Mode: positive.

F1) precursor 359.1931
<peak mz="84.0467" i="306"/>
<peak mz="84.0818" i="406"/> [C5H10N+]
<peak mz="86.0982" i="180"/>
<peak mz="129.1030" i="515"/>
<peak mz="130.0867" i="543"/> [C6H12NO2+]
<peak mz="147.1115" i="504"/>
<peak mz="154.1015" i="165"/>
<peak mz="181.0617" i="321"/> [C8H9N2O3+]
<peak mz="198.0874" i="244"/> [C8H12N3O3+]
<peak mz="199.0719" i="196"/> [C8H11N2O4+]
<peak mz="201.1224" i="491"/>
<peak mz="226.0818" i="470"/> [C9H12N3O4+]
<peak mz="245.1141" i="999"/> [C10H17N2O5+]
<peak mz="262.1396" i="783"/> [C10H20N3O5+ (C5H7NO lost)]
Best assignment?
Best ion formula, uncertain: C15H27N4O6+. Estimated probability 0.55. Retention time: 1.0 min.
Candidates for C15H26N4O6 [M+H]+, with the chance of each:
  prolylaspartyllysine, NCCCCC(NC(=O)C(CC(=O)O)NC(=O)C1CCCN1)C(=O)O (0.39)
  not listed (0.61)

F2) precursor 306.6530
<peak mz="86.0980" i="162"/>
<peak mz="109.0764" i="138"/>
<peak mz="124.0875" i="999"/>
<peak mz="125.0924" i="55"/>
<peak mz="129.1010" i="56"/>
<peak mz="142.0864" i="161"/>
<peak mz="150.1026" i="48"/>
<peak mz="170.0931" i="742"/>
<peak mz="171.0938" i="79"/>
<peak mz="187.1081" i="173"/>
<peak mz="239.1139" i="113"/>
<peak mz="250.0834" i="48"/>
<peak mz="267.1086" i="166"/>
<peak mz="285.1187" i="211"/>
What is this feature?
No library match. No formula scored well. Retention time: 1.0 min.

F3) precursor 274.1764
<peak mz="72.0454" i="87"/> [C3H6NO+]
<peak mz="84.0454" i="75"/> [C4H6NO+]
<peak mz="86.0976" i="444"/> [C5H12N+]
<peak mz="114.0556" i="999"/> [C5H8NO2+]
<peak mz="114.0914" i="288"/> [C6H12NO+]
<peak mz="115.0756" i="86"/> [C6H11O2+]
<peak mz="120.0819" i="362"/> [C8H10N+]
<peak mz="132.1019" i="457"/> [C6H14NO2+]
<peak mz="140.1066" i="202"/> [C8H14NO+]
<peak mz="143.0820" i="400"/> [C6H11N2O2+]
<peak mz="157.1331" i="251"/> [C8H17N2O+]
<peak mz="161.0928" i="83"/> [C6H13N2O3+]
<peak mz="186.1132" i="132"/> [C9H16NO3+ (C3H8N2O lost)]
<peak mz="203.1395" i="219"/> [C9H19N2O3+ (C3H5NO lost)]
Annotation?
C12H24N3O4+; most likely C12H23N3O4 as [M+H]+. No structure assigned. Estimated probability 0.76. Retention time: 1.1 min.

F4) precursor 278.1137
<peak mz="159.0892" i="48"/>
<peak mz="160.0867" i="30"/>
<peak mz="172.0869" i="103"/> [C10H10N3+]
<peak mz="173.0938" i="87"/>
<peak mz="174.1027" i="142"/> [C10H12N3+]
<peak mz="186.1024" i="80"/> [C11H12N3+ (C2H4O4 lost)]
<peak mz="188.1181" i="35"/>
<peak mz="214.0988" i="69"/> [C12H12N3O+ (CH2O2 + H2O lost)]
<peak mz="216.1120" i="57"/>
<peak mz="232.1074" i="53"/>
<peak mz="242.0948" i="35"/>
<peak mz="260.1031" i="999"/> [C13H14N3O3+ (H2O lost)]
<peak mz="261.1067" i="99"/>
<peak mz="278.1134" i="220"/> [C13H16N3O4+ precursor]
Best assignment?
C13H16N3O4+; most likely C13H15N3O4 as [M+H]+. No structure assigned. Estimated probability 0.87. Retention time: 1.1 min.

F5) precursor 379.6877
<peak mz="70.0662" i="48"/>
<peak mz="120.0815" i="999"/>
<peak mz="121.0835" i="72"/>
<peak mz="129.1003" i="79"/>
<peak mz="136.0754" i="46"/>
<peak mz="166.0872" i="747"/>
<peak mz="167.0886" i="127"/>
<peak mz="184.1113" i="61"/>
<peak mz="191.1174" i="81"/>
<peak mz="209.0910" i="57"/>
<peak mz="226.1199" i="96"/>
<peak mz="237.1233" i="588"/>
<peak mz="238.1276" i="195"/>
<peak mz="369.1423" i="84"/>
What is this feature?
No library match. No formula scored well. Low-mass fragments fit 166.0872 C9H12NO2+, 120.0815 C8H10N+. Commonly read as 120.0815 (phenylalanine immonium), though other structures fit. Retention time: 1.1 min.

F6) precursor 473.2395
<peak mz="120.0814" i="555"/> [C8H10N+]
<peak mz="129.1022" i="58"/>
<peak mz="162.0913" i="66"/> [C10H12NO+]
<peak mz="166.0860" i="839"/> [C9H12NO2+]
<peak mz="167.0893" i="111"/>
<peak mz="183.1085" i="44"/> [C4H15N4O4+]
<peak mz="190.0882" i="59"/>
<peak mz="191.1175" i="87"/> [C11H15N2O+]
<peak mz="201.1222" i="56"/>
<peak mz="208.0974" i="98"/> [C11H14NO3+]
<peak mz="237.1227" i="999"/>
<peak mz="238.1287" i="121"/>
Best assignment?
Best ion formula, uncertain: C24H33N4O6+. Estimated probability 0.55. Retention time: 1.2 min.

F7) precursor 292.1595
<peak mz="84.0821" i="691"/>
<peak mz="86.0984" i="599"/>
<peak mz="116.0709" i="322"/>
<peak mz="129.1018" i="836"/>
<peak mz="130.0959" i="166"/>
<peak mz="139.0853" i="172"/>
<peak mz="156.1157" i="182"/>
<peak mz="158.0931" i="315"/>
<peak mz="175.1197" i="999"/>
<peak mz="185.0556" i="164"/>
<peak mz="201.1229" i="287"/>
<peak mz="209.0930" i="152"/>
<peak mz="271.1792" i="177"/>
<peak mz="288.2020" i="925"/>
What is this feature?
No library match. No formula scored well. Low-mass fragments fit 116.0709 C5H10NO2+. Retention time: 1.2 min.

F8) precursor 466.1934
<peak mz="102.0557" i="335"/> [C4H8NO2+]
<peak mz="120.0812" i="999"/> [C8H10N+]
<peak mz="157.0616" i="338"/> [C6H9N2O3+]
<peak mz="166.0870" i="221"/> [C9H12NO2+]
<peak mz="171.0771" i="257"/> [C7H11N2O3+]
<peak mz="181.0615" i="194"/> [C8H9N2O3+]
<peak mz="199.0721" i="344"/> [C8H11N2O4+]
<peak mz="216.0980" i="819"/> [C8H14N3O4+]
<peak mz="223.1088" i="170"/> [C11H15N2O3+]
<peak mz="226.0817" i="145"/>
<peak mz="231.1122" i="164"/> [C11H13N5O+•]
<peak mz="237.1236" i="157"/> [C12H17N2O3+]
<peak mz="244.0936" i="370"/> [C9H14N3O5+]
<peak mz="259.1080" i="177"/> [C14H15N2O3+]
Identity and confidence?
C20H28N5O8+; most likely C20H27N5O8 as [M+H]+. No structure assigned. Estimated probability 0.79. Retention time: 1.3 min.

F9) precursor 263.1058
<peak mz="70.0662" i="296"/> [C4H8N+]
<peak mz="72.0466" i="384"/>
<peak mz="86.0968" i="199"/> [C5H12N+]
<peak mz="104.0533" i="326"/> [C4H10NS+]
<peak mz="110.0610" i="148"/> [C6H8NO+]
<peak mz="114.0555" i="999"/> [C5H8NO2+]
<peak mz="120.0807" i="140"/> [C8H10N+]
<peak mz="132.0450" i="107"/> [C8H6NO+]
<peak mz="133.0324" i="278"/> [C5H9O2S+]
<peak mz="146.0609" i="292"/> [C9H8NO+]
<peak mz="150.0589" i="289"/> [C5H12NO2S+]
<peak mz="156.0649" i="224"/>
<peak mz="171.0397" i="103"/> [C6H7N2O4+ (C4H12S lost)]
<peak mz="175.1199" i="118"/>
Annotation?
C10H19N2O4S+; most likely C10H18N2O4S as [M+H]+. No structure assigned. Estimated probability 0.74. Retention time: 1.3 min.
Candidates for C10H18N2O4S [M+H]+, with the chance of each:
  2-(3-acetamidopropanoylamino)-4-methylsulfanylbutanoic acid, CSCCC(NC(=O)CCNC(C)=O)C(=O)O (in silico) (0.11)
  not listed (0.89)

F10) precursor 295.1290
<peak mz="72.0463" i="165"/>
<peak mz="114.0552" i="463"/> [C5H8NO2+]
<peak mz="119.0498" i="128"/> [C8H7O+]
<peak mz="120.0808" i="99"/> [C8H10N+]
<peak mz="123.0444" i="208"/> [C7H7O2+]
<peak mz="136.0761" i="999"/> [C8H10NO+]
<peak mz="137.0797" i="100"/>
<peak mz="147.0441" i="76"/> [C9H7O2+]
<peak mz="161.1087" i="69"/>
<peak mz="165.0555" i="226"/> [C9H9O3+]
<peak mz="182.0805" i="98"/>
<peak mz="215.1543" i="67"/>
<peak mz="261.1592" i="192"/>
<peak mz="279.1711" i="89"/>
What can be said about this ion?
C14H19N2O5+; most likely C14H18N2O5 as [M+H]+. No structure assigned. Estimated probability 0.89. Retention time: 1.4 min.
Candidates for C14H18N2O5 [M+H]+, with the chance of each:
  CC(=O)NCCC(=O)NC(Cc1ccc(O)cc1)C(=O)O (0.39)
  CC(=O)NC(C)C(=O)NC(Cc1ccc(O)cc1)C(=O)O (0.13)
  YHP dipeptide, NC(Cc1ccc(O)cc1)C(=O)N1CC(O)CC1C(=O)O (0.06)
  not listed (0.42)

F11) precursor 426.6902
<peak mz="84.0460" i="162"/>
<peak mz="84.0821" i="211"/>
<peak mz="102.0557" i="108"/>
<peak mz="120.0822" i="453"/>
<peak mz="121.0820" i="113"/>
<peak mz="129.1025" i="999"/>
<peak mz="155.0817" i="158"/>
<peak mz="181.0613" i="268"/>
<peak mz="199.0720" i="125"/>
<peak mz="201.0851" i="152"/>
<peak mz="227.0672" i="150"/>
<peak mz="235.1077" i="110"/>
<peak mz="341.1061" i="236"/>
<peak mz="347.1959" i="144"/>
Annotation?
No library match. No formula scored well. Low-mass fragments fit 155.0817 C7H11N2O2+, 102.0557 C4H8NO2+. Retention time: 1.4 min.

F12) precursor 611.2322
<peak mz="154.0480" i="181"/> [C5H9NNaO3+]
<peak mz="155.0484" i="19"/>
<peak mz="317.1109" i="999"/>
<peak mz="318.1153" i="165"/>
<peak mz="319.1131" i="16"/>
Identity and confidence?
Best ion formula, uncertain: C28H36N4NaO10+. A better scan would help confirm this. Estimated probability 0.76. Retention time: 1.4 min.

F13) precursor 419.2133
<peak mz="102.0556" i="394"/> [C4H8NO2+]
<peak mz="124.0399" i="109"/> [C6H6NO2+]
<peak mz="132.1035" i="311"/>
<peak mz="141.0650" i="588"/>
<peak mz="159.0768" i="999"/> [C6H11N2O3+]
<peak mz="169.1333" i="98"/> [C9H17N2O+]
<peak mz="187.0722" i="648"/> [C7H11N2O4+]
<peak mz="187.1433" i="222"/>
<peak mz="197.1262" i="111"/>
<peak mz="215.1367" i="191"/>
<peak mz="233.1502" i="386"/> [C10H21N2O4+]
<peak mz="247.0617" i="205"/>
<peak mz="288.1171" i="168"/>
<peak mz="401.2039" i="131"/> [C17H29N4O7+ (H2O lost)]
Which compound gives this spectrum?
Best ion formula, uncertain: C17H31N4O8+. Estimated probability 0.80. Retention time: 1.4 min.

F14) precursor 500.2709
<peak mz="84.0820" i="85"/>
<peak mz="86.0975" i="141"/> [C5H12N+]
<peak mz="129.1028" i="999"/>
<peak mz="183.1492" i="76"/> [C10H19N2O+]
<peak mz="222.1242" i="175"/> [C11H16N3O2+]
<peak mz="240.1340" i="940"/> [C11H18N3O3+]
<peak mz="241.1354" i="135"/>
<peak mz="261.1437" i="224"/>
<peak mz="270.1821" i="89"/> [C13H24N3O3+]
<peak mz="335.2084" i="301"/>
<peak mz="353.2180" i="529"/>
<peak mz="354.2224" i="139"/>
<peak mz="498.2349" i="79"/>
<peak mz="500.2708" i="662"/> [C22H38N5O8+ precursor]
Annotation?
C22H38N5O8+; most likely C22H37N5O8 as [M+H]+. No structure assigned. Class: Polypeptides. Estimated probability 0.83. Retention time: 1.4 min.

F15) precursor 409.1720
<peak mz="84.0461" i="310"/>
<peak mz="102.0558" i="676"/> [C4H8NO2+]
<peak mz="120.0816" i="999"/> [C8H10N+]
<peak mz="136.0389" i="344"/> [C7H6NO2+]
<peak mz="157.0619" i="480"/> [C6H9N2O3+]
<peak mz="166.0860" i="758"/> [C9H12NO2+]
<peak mz="171.0766" i="393"/> [C7H11N2O3+]
<peak mz="176.0709" i="582"/> [C10H10NO2+]
<peak mz="181.0610" i="403"/> [C8H9N2O3+]
<peak mz="185.0555" i="300"/> [C7H9N2O4+]
<peak mz="186.0920" i="287"/> [C12H12NO+]
<peak mz="199.0713" i="490"/> [C8H11N2O4+]
<peak mz="216.0964" i="616"/>
<peak mz="311.1036" i="611"/> [C17H15N2O4+ (CH10N2O3 lost)]
Annotation?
Likely Asn-Glu-Phe, NC(=O)CC(N)C(=O)NC(CCC(=O)O)C(=O)NC(Cc1ccccc1)C(=O)O or a close isomer (C18H24N4O7, [M+H]+). Estimated probability 0.70. Retention time: 1.4 min.
Candidates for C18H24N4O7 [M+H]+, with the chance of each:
  Asn-Glu-Phe, NC(=O)CC(N)C(=O)NC(CCC(=O)O)C(=O)NC(Cc1ccccc1)C(=O)O (0.70)
  not listed (0.30)

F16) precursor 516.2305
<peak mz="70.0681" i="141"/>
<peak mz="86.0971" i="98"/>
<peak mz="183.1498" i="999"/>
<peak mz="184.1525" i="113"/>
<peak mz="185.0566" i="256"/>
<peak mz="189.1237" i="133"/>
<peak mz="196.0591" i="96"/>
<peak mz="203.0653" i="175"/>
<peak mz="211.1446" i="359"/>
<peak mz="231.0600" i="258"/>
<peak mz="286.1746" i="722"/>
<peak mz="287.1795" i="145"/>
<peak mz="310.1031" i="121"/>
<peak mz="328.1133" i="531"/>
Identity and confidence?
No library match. No formula scored well. Low-mass fragments fit 86.0971 C5H12N+. Retention time: 1.4 min.

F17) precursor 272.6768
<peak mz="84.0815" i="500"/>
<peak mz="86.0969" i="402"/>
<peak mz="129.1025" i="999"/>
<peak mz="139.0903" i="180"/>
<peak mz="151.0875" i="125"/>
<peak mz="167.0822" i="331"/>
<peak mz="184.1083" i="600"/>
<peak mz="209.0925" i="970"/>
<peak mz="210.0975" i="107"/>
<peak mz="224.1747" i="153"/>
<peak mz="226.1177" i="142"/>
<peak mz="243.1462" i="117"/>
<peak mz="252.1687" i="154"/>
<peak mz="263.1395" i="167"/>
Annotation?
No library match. No formula scored well. Retention time: 1.5 min.

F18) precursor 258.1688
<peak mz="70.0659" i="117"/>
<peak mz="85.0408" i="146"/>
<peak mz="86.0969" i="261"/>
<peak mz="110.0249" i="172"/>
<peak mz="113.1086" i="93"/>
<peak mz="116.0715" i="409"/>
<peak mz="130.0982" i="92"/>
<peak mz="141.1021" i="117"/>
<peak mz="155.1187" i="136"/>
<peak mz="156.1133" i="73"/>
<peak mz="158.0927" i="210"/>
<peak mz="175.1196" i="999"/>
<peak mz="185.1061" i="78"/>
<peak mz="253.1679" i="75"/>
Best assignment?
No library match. No formula scored well. Low-mass fragments fit 86.0969 C5H12N+, 70.0659 C4H8N+. Commonly read as 86.0969 (leucine or isoleucine immonium), though other structures fit. Retention time: 1.6 min.

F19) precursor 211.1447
<peak mz="108.0688" i="21"/>
<peak mz="109.0762" i="36"/>
<peak mz="121.0787" i="17"/>
<peak mz="122.0835" i="42"/>
<peak mz="136.1000" i="398"/> [C8H12N2+•]
<peak mz="137.1028" i="34"/>
<peak mz="150.0766" i="12"/>
<peak mz="151.1230" i="999"/> [C9H15N2+ (C2H4O2 lost)]
<peak mz="152.1259" i="97"/>
<peak mz="165.1377" i="48"/>
<peak mz="168.0892" i="24"/>
<peak mz="193.1351" i="138"/>
<peak mz="211.1432" i="29"/> [C11H19N2O2+ precursor]
Best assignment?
C11H19N2O2+; most likely C11H18N2O2 as [M+H]+. No structure assigned. Estimated probability 0.85. Retention time: 1.6 min.

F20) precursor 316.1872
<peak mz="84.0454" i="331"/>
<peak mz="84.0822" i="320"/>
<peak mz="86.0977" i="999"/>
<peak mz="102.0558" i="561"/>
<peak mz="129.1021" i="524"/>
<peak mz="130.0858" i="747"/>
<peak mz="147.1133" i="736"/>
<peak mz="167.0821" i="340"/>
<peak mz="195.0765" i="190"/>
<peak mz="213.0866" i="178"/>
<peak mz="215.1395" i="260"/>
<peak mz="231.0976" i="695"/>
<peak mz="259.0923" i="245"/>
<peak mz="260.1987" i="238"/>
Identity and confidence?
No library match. No formula scored well. Low-mass fragments fit 167.0821 C8H11N2O2+, 147.1133 C6H15N2O2+, 102.0558 C4H8NO2+. Retention time: 1.6 min.

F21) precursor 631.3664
<peak mz="129.1039" i="59"/>
<peak mz="130.0817" i="62"/>
<peak mz="147.1131" i="135"/> [C6H15N2O2+]
<peak mz="215.1391" i="202"/> [C10H19N2O3+]
<peak mz="243.1338" i="446"/> [C11H19N2O4+]
<peak mz="244.1386" i="93"/>
<peak mz="259.0929" i="110"/> [C10H15N2O6+]
<peak mz="260.1980" i="212"/> [C12H26N3O3+]
<peak mz="371.2288" i="133"/>
<peak mz="372.1787" i="342"/>
<peak mz="373.1829" i="78"/>
<peak mz="389.2392" i="136"/> [C17H33N4O6+]
<peak mz="518.2814" i="109"/> [C22H40N5O9+]
<peak mz="631.3677" i="999"/> [C28H51N6O10+ precursor]
What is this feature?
Best ion formula, uncertain: C28H51N6O10+. Estimated probability 0.78. Retention time: 1.6 min.
Candidates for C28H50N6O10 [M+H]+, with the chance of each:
  CCC(C)C(NC(=O)C(CCCCN)NC(=O)C(CC(C)C)NC(=O)C(CCC(=O)O)NC(=O)C(CO)NC(C)=O)C(=O)O (in silico) (0.05)
  CCC(C)C(NC(=O)C(CCCCN)NC(=O)C(CC(C)C)NC(=O)C(CCC(=O)O)NC(=O)C(N)CCC(=O)O)C(=O)O (in silico) (0.05)
  CCC(C)C(NC(=O)C(CCC(=O)O)NC(=O)C(N)CCC(=O)O)C(=O)NC(CC(C)C)C(=O)NC(CCCCN)C(=O)O (in silico) (0.03)
  not listed (0.87)

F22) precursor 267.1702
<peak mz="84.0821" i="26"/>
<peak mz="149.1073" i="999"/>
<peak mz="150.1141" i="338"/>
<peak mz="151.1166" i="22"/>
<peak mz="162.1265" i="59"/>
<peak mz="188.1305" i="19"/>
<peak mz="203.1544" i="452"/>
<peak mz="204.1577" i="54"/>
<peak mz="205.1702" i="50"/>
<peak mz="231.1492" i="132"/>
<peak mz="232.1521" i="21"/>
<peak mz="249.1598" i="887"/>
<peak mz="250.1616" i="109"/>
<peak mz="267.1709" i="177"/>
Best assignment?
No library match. Candidate ion formulas, none certain: C14H23N2O3+, score 0.95. Top candidate: [M+H]+ of C14H22N2O3. Assuming C14H23N2O3+: main product ions: 249.1598 C14H21N2O2+, 231.1492 C14H19N2O+, 205.1702 C13H21N2+, 203.1544 C13H19N2+, 149.1073 C9H13N2+. Losses from the precursor: H2O to 249.1598, 2 H2O to 231.1492, CH2O2 + H2O to 203.1544. Retention time: 1.7 min.

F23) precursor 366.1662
<peak mz="84.0464" i="111"/>
<peak mz="102.0554" i="869"/> [C4H8NO2+]
<peak mz="103.0573" i="75"/>
<peak mz="120.0808" i="999"/> [C8H10N+]
<peak mz="121.0850" i="94"/>
<peak mz="149.0605" i="63"/> [C9H9O2+]
<peak mz="150.1049" i="67"/>
<peak mz="155.0800" i="228"/>
<peak mz="166.0867" i="706"/> [C9H12NO2+]
<peak mz="173.0921" i="685"/> [C7H13N2O3+]
<peak mz="196.1071" i="107"/>
<peak mz="201.0863" i="113"/>
<peak mz="231.1115" i="292"/>
<peak mz="277.1190" i="256"/> [C14H17N2O4+ (C3H7NO2 lost)]
What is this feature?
Tentatively Glu-Ala-Phe, CC(NC(=O)C(N)CCC(=O)O)C(=O)NC(Cc1ccccc1)C(=O)O or a related isomer (C17H23N3O6, [M+H]+). Estimated probability 0.53. Retention time: 1.8 min.
Candidates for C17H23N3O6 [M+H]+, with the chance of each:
  Glu-Ala-Phe, CC(NC(=O)C(N)CCC(=O)O)C(=O)NC(Cc1ccccc1)C(=O)O (0.19)
  Ala-Glu-Phe, CC(N)C(=O)NC(CCC(=O)O)C(=O)NC(Cc1ccccc1)C(=O)O (0.09)
  not listed (0.72)

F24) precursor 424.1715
<peak mz="84.0459" i="320"/>
<peak mz="102.0558" i="351"/> [C4H8NO2+]
<peak mz="120.0812" i="999"/> [C8H10N+]
<peak mz="121.0832" i="119"/>
<peak mz="129.0651" i="113"/>
<peak mz="166.0858" i="694"/> [C9H12NO2+]
<peak mz="167.0825" i="271"/> [C8H11N2O2+]
<peak mz="168.0658" i="165"/> [C8H10NO3+]
<peak mz="195.0764" i="189"/> [C9H11N2O3+]
<peak mz="213.0853" i="266"/>
<peak mz="231.1005" i="702"/> [C12H13N3O2+•]
<peak mz="232.1140" i="103"/>
<peak mz="259.0938" i="90"/> [C10H15N2O6+]
<peak mz="277.1176" i="340"/>
Identity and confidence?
Tentatively Glu-Glu-Phe, NC(CCC(=O)O)C(=O)NC(CCC(=O)O)C(=O)NC(Cc1ccccc1)C(=O)O or a related isomer (C19H25N3O8, [M+H]+). Estimated probability 0.67. Retention time: 1.8 min.
Candidates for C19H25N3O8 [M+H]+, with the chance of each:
  Glu-Glu-Phe, NC(CCC(=O)O)C(=O)NC(CCC(=O)O)C(=O)NC(Cc1ccccc1)C(=O)O (0.67)
  not listed (0.33)

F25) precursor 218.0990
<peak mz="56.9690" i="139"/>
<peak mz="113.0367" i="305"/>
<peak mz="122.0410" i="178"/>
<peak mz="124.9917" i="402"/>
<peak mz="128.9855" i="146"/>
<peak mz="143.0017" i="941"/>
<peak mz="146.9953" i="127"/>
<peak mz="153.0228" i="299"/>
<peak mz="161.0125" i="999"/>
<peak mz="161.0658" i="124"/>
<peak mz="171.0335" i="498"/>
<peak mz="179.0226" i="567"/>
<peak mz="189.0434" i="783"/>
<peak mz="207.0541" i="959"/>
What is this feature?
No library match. No formula scored well. Retention time: 2.0 min.

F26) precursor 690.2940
<peak mz="102.0568" i="96"/>
<peak mz="199.0723" i="87"/>
<peak mz="205.0822" i="155"/> [C7H13N2O5+]
<peak mz="215.1397" i="133"/> [C10H19N2O3+]
<peak mz="216.0974" i="386"/>
<peak mz="226.0830" i="88"/> [C9H12N3O4+]
<peak mz="244.0924" i="990"/> [C9H14N3O5+]
<peak mz="245.0957" i="141"/>
<peak mz="356.1089" i="142"/>
<peak mz="373.1351" i="999"/>
<peak mz="374.1372" i="169"/>
<peak mz="486.2195" i="201"/>
<peak mz="601.2440" i="117"/>
<peak mz="690.2939" i="123"/> [C27H44N7O14+ precursor]
What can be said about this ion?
C27H44N7O14+; most likely C27H43N7O14 as [M+H]+. No structure assigned. Estimated probability 0.89. Retention time: 2.0 min.

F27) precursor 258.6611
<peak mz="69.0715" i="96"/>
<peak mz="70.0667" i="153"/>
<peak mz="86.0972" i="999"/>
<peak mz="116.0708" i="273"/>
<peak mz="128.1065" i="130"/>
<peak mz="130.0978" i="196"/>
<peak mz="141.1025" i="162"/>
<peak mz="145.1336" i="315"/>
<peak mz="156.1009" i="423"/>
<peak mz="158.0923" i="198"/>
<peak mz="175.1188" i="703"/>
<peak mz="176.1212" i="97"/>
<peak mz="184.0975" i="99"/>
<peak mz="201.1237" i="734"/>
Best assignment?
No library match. No formula scored well. Retention time: 2.1 min.

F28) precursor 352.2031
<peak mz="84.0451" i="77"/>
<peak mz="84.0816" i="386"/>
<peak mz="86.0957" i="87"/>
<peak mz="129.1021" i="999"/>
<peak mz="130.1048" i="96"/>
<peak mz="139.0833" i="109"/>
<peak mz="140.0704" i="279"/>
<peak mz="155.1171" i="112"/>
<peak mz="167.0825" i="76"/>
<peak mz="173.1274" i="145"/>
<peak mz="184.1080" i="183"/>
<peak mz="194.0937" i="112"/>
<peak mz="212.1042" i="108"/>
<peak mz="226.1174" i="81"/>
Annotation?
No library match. Candidate ion formulas, none certain: C21H26N3O2+, score 0.15. Low-mass fragments fit 84.0816 C5H10N+, 84.0451 C4H6NO+. Commonly read as 84.0816 (lysine or pipecolate immonium), though other structures fit. Retention time: 2.2 min.

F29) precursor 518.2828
<peak mz="110.0715" i="134"/> [C5H8N3+]
<peak mz="187.1452" i="780"/> [C9H19N2O2+]
<peak mz="189.1225" i="166"/>
<peak mz="201.1221" i="429"/>
<peak mz="213.0873" i="136"/> [C9H13N2O4+]
<peak mz="215.1382" i="371"/>
<peak mz="229.1189" i="999"/> [C10H17N2O4+]
<peak mz="230.1223" i="122"/>
<peak mz="280.1648" i="117"/>
<peak mz="286.1396" i="106"/> [C12H20N3O5+]
<peak mz="312.1548" i="203"/>
<peak mz="330.1668" i="312"/> [C14H24N3O6+]
<peak mz="331.1698" i="114"/>
<peak mz="397.2473" i="119"/>
Which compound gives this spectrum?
Best ion formula, uncertain: C22H40N5O9+. Estimated probability 0.55. Retention time: 2.2 min.

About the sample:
Source given for the study: food metagenome
Instrument: maXis
Study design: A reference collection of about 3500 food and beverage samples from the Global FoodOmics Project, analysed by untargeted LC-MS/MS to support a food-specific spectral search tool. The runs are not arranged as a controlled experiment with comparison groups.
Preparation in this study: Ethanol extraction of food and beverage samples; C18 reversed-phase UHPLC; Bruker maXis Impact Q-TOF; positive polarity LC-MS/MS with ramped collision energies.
Material: food and beverage
Method: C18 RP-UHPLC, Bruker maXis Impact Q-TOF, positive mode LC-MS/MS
Extract: ethanol
Dataset: Global Foodomics dataset 3500
Repository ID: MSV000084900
